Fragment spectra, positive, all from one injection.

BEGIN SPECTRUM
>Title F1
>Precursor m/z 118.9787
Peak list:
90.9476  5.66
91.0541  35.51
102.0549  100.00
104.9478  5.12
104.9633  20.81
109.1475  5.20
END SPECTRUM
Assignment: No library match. Formula: undetermined.

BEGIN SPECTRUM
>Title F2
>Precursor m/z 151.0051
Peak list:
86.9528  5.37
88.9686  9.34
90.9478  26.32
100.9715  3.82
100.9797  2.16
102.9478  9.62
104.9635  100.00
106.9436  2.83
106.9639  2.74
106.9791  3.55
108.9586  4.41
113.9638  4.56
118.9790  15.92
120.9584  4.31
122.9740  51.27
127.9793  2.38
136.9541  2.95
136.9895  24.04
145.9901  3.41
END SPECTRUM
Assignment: Reads as inorganic or metal-containing ion. (p = 0.80).

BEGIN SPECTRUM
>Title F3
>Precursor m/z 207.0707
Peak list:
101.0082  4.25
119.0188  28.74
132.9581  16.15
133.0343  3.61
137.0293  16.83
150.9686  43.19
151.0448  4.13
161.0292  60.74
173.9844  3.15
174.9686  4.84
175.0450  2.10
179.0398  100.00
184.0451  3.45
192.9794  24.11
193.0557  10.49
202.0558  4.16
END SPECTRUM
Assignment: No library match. Formula: undetermined. Mass differences fit C2H4 to 179.0398, C2H6O to 161.0292.

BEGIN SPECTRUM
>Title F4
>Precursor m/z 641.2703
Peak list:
178.0500  1.04
188.0704  1.01
190.0866  1.57
195.0655  47.24 <C10H11O4+>
196.0690  2.56
206.0813  1.14
222.1128  5.79 <C12H16NO3+>
236.1284  4.95 <C13H18NO3+>
254.1391  15.25 <C13H20NO4+>
255.1422  1.86
397.1764  2.49 <C22H25N2O5+>
429.2023  10.55 <C23H29N2O6+>
430.2054  1.83
434.1808  1.33
448.1968  35.77 <C23H30NO8+>
449.2003  6.57
466.2075  11.68 <C23H32NO9+>
467.2111  2.20
609.2440  3.16 <C32H37N2O10+ loss of CH4O>
641.2708  100.00 <C33H41N2O11+ (precursor)>
END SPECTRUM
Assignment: [M+H]+ of C33H40N2O11; best candidate, uncertain: COC(=O)C1C2CC3OC4(CCN3CC2CC(OC(=O)c2cc(OC)c(OC)c(OC)c2)C1OC)C(=O)Nc1cc(OC)ccc14. (p = 0.50).
Ranked candidates for C33H40N2O11 [M+H]+: COC(=O)C1C2CC3OC4(CCN3CC2CC(OC(=O)c2cc(OC)c(OC)c(OC)c2)C1OC)C(=O)Nc1cc(OC)ccc14 0.50; COC(=O)C1C2CC3C4=Nc5cc(OC)ccc5C4(OO)CCN3CC2CC(OC(=O)c2cc(OC)c(OC)c(OC)c2)C1OC 0.07; other 0.43

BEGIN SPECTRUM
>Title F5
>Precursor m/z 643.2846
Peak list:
124.0755  3.11
190.0860  4.54 <C11H12NO2+>
195.0651  26.76 <C10H11O4+>
231.1122  2.08
381.1802  7.82 <C22H25N2O4+>
395.1958  4.47 <C23H27N2O4+>
413.2063  30.96 <C23H29N2O5+>
478.2062  27.81 <C24H32NO9+>
520.2170  6.32 <C26H34NO10+>
593.2483  2.12
607.2639  20.37 <C33H39N2O9+ loss of 2 H2O>
625.2745  100.00 <C33H41N2O10+ loss of H2O>
626.2776  2.13
643.2845  45.14 <C33H43N2O11+ (precursor)>
END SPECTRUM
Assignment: Tentative composition C33H43N2O11+. Another ion of the same compound would help confirm this. (p = 0.69).

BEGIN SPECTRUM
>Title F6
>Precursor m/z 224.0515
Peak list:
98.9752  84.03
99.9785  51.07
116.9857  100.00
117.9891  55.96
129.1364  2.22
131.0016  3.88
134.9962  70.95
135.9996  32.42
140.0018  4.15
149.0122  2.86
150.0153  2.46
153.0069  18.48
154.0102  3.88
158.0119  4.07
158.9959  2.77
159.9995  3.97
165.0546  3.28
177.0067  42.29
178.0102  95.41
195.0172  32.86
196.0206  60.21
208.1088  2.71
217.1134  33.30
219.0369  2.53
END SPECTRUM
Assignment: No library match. Formula: undetermined. Mass differences fit C2H4 to 196.0206, C2H6O to 178.0102.

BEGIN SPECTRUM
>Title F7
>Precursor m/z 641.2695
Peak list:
190.0861  1.70
195.0651  44.58 <C10H11O4+>
206.0813  1.10
222.1122  6.53 <C12H16NO3+>
236.1278  4.93 <C13H18NO3+>
254.1382  16.35 <C13H20NO4+>
397.1755  2.03 <C22H25N2O5+>
411.1908  1.31
429.2014  10.25 <C23H29N2O6+>
434.1808  1.86 <C22H28NO8+>
448.1960  34.81 <C23H30NO8+>
466.2065  15.42 <C23H32NO9+>
609.2420  2.96 <C32H37N2O10+ loss of CH4O>
623.2597  1.28
641.2698  100.00 <C33H41N2O11+ (precursor)>
END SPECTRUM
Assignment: [M+H]+ of C33H40N2O11; best candidate, uncertain: COC(=O)C1C2CC3OC4(CCN3CC2CC(OC(=O)c2cc(OC)c(OC)c(OC)c2)C1OC)C(=O)Nc1cc(OC)ccc14. (p = 0.50).
Ranked candidates for C33H40N2O11 [M+H]+: COC(=O)C1C2CC3OC4(CCN3CC2CC(OC(=O)c2cc(OC)c(OC)c(OC)c2)C1OC)C(=O)Nc1cc(OC)ccc14 0.50; COC(=O)C1C2CC3C4=Nc5cc(OC)ccc5C4(OO)CCN3CC2CC(OC(=O)c2cc(OC)c(OC)c(OC)c2)C1OC 0.07; other 0.43

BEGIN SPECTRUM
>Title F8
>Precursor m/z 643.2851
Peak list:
124.0756  4.58 <C7H10NO+>
190.0860  6.39 <C11H12NO2+>
195.0651  36.96 <C10H11O4+>
196.0683  3.27
231.1124  2.37
308.1485  2.21
381.1804  9.37 <C22H25N2O4+>
382.1836  2.34
395.1957  4.89 <C23H27N2O4+>
413.2064  33.59 <C23H29N2O5+>
414.2098  7.73
431.2174  2.01
478.2065  31.42 <C24H32NO9+>
479.2099  7.45
520.2172  6.63 <C26H34NO10+>
521.2215  2.08
593.2488  2.43
607.2643  20.15 <C33H39N2O9+ loss of 2 H2O>
608.2675  6.93
625.2748  100.00 <C33H41N2O10+ loss of H2O>
626.2782  36.74
643.2848  41.31 <C33H43N2O11+ (precursor)>
END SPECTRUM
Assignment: Tentative composition C33H43N2O11+. Another ion of the same compound would help confirm this. (p = 0.85).

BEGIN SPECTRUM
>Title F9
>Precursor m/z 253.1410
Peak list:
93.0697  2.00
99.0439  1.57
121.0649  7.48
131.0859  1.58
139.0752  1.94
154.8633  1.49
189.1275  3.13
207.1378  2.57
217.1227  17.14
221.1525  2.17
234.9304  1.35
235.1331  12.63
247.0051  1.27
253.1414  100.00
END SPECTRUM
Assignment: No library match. Formula: undetermined.

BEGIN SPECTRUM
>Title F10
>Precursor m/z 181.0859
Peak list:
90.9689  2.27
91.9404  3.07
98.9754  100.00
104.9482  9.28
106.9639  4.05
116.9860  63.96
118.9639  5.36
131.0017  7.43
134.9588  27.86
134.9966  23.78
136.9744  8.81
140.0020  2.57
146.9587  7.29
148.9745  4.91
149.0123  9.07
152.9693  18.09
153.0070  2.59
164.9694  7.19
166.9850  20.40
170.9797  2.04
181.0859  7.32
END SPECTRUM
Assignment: Tentative composition C10H13O3+. The call may need more than this one scan. Some main peaks are unassigned, so the spectrum may be mixed.

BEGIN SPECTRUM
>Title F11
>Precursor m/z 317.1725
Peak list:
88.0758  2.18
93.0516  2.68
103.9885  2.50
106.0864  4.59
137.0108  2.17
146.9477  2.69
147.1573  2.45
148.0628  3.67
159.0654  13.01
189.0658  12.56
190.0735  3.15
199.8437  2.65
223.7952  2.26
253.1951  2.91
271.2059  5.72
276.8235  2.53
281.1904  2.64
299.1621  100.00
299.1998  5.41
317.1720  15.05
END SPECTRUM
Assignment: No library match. Formula: undetermined. Mass differences fit H2O to 299.1621.

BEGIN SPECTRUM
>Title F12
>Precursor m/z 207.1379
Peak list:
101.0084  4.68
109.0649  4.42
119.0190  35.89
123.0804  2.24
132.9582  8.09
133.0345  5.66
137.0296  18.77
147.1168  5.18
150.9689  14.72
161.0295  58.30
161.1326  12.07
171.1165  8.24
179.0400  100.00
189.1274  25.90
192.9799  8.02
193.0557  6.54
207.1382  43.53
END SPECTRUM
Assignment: Tentative composition C13H19O2+. The call may need more than this one scan. Some main peaks are unassigned, so the spectrum may be mixed.

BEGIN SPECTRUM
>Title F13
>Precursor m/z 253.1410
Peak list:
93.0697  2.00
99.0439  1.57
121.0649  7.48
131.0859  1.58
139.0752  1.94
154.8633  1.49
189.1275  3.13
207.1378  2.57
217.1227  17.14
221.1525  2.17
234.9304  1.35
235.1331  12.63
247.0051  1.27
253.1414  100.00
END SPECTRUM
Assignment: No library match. Formula: undetermined.

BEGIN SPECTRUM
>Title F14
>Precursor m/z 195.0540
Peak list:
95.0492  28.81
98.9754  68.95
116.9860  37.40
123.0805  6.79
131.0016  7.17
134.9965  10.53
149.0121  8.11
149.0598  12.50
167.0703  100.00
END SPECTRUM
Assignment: Likely calcium adduct ion: CaC5H15O5+. (p = 0.73).

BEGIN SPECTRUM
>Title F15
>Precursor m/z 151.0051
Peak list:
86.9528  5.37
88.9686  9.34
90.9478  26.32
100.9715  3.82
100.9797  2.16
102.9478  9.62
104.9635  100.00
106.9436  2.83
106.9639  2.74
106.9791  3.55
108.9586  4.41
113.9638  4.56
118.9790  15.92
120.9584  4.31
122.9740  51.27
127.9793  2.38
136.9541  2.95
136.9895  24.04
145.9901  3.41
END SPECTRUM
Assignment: Reads as inorganic or metal-containing ion. (p = 0.80).

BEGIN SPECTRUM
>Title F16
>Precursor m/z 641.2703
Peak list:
188.0704  1.09
190.0860  1.76
195.0654  46.78 <C10H11O4+>
196.0687  2.75
204.1022  1.10
222.1127  5.34 <C12H16NO3+>
236.1283  6.04 <C13H18NO3+>
254.1389  16.75 <C13H20NO4+>
255.1422  1.07
397.1766  2.28 <C22H25N2O5+>
429.2022  11.02 <C23H29N2O6+>
430.2046  1.81
434.1811  1.92 <C22H28NO8+>
448.1967  37.01 <C23H30NO8+>
449.1999  6.02
466.2073  11.36 <C23H32NO9+>
467.2100  2.10
609.2436  3.73 <C32H37N2O10+ loss of CH4O>
623.2599  1.05
641.2706  100.00 <C33H41N2O11+ (precursor)>
END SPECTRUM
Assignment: [M+H]+ of C33H40N2O11; best candidate, uncertain: COC(=O)C1C2CC3OC4(CCN3CC2CC(OC(=O)c2cc(OC)c(OC)c(OC)c2)C1OC)C(=O)Nc1cc(OC)ccc14. (p = 0.50).
Ranked candidates for C33H40N2O11 [M+H]+: COC(=O)C1C2CC3OC4(CCN3CC2CC(OC(=O)c2cc(OC)c(OC)c(OC)c2)C1OC)C(=O)Nc1cc(OC)ccc14 0.50; COC(=O)C1C2CC3C4=Nc5cc(OC)ccc5C4(OO)CCN3CC2CC(OC(=O)c2cc(OC)c(OC)c(OC)c2)C1OC 0.07; other 0.43

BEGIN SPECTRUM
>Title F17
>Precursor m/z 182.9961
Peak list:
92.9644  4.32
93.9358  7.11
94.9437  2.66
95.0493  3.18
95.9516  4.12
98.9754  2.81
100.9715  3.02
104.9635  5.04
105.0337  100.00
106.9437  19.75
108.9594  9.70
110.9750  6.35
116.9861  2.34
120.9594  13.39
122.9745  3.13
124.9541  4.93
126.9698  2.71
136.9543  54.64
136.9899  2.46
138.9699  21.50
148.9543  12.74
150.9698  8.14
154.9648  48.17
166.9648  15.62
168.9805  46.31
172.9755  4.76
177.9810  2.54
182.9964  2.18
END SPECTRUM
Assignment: Reads as inorganic or metal-containing ion. (p = 0.80).

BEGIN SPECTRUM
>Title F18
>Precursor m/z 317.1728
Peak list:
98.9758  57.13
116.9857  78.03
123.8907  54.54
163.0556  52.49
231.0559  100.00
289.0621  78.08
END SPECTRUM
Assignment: Ion formula C17H26NaO4+; adduct and structure open. Another ion of the same compound would help confirm this. Some main peaks are unassigned, so the spectrum may be mixed.

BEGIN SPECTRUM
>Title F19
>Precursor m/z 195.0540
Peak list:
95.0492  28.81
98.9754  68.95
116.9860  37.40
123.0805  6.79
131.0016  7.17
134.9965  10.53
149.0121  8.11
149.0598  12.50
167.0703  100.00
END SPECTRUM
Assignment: Likely calcium adduct ion: CaC5H15O5+. (p = 0.73).
